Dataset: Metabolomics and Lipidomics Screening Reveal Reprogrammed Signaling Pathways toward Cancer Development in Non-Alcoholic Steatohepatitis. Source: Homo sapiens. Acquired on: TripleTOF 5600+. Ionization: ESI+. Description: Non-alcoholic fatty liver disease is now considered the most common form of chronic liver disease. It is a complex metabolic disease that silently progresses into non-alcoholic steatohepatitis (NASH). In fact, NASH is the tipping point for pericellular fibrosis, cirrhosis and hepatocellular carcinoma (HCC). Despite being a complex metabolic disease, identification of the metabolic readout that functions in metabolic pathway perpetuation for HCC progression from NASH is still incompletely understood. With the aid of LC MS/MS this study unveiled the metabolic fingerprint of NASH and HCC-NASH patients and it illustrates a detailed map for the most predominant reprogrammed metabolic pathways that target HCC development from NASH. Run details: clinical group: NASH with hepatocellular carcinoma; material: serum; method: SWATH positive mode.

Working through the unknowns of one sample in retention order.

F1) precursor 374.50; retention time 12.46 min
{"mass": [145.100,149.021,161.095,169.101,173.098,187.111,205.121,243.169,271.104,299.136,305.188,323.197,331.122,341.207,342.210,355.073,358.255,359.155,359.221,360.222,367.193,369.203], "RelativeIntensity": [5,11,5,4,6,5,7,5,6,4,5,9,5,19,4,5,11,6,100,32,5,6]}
Likely siloxane background ion. This scan alone may not settle the call.

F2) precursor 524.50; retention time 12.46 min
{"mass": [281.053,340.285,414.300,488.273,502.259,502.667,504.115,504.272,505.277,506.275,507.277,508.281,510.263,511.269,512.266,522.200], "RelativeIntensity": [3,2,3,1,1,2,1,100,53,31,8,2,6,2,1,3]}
Likely siloxane background ion. This scan alone may not settle the call.

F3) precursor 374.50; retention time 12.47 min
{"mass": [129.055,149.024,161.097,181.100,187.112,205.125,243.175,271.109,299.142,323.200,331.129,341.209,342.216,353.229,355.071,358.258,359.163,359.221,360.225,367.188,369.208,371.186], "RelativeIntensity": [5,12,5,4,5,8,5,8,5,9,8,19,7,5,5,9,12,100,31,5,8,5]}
Likely siloxane background ion. This scan alone may not settle the call.

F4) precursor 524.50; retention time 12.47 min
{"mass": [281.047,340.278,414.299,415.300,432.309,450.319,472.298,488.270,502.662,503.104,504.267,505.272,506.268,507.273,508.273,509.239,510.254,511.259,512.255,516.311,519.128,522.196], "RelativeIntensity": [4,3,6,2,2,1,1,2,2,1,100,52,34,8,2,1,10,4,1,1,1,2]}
Likely siloxane background ion. This scan alone may not settle the call.

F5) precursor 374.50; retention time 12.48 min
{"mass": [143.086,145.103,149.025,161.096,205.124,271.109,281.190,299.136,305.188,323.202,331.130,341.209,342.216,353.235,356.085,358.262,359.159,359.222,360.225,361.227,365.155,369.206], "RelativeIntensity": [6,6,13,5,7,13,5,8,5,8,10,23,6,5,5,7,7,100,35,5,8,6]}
Likely siloxane background ion. This scan alone may not settle the call.

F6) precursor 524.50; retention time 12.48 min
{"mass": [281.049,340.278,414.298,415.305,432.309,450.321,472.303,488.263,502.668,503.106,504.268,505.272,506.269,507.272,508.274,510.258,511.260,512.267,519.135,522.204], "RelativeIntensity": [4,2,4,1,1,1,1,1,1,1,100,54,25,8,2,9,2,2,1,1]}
Likely siloxane background ion. This scan alone may not settle the call.

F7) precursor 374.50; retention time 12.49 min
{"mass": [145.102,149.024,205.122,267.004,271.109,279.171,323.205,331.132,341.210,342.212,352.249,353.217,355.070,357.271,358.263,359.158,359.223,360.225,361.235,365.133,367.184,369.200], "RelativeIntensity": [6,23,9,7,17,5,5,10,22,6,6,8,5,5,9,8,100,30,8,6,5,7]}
Likely siloxane background ion. This scan alone may not settle the call.

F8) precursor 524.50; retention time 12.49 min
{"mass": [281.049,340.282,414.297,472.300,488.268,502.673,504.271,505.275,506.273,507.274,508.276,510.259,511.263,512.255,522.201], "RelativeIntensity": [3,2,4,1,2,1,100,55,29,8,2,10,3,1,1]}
Likely siloxane background ion. This scan alone may not settle the call.
